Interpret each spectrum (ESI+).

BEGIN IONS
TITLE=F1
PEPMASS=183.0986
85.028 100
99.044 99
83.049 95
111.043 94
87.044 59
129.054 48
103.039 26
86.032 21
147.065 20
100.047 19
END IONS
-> Small ions: 103.039 C4H7O3+, 87.044 C4H7O2+. Tentative formulas, best first: C5H15N2O5+ (score 0.24, explains 48%). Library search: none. RT = 0.7 min

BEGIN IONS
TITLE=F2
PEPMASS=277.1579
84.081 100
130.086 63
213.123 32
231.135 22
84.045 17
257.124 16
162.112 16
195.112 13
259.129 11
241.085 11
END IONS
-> Small ions: 84.081 C5H10N+, 84.045 C4H6NO+. Tentative formulas, best first: C15H21N2O3+ (score 0.47, explains 57%). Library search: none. RT = 0.8 min

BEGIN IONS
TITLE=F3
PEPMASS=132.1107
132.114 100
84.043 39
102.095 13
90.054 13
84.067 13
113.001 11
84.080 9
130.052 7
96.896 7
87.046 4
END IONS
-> Small ions: 84.080 C5H10N+. No formula scored well. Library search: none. RT = 0.8 min
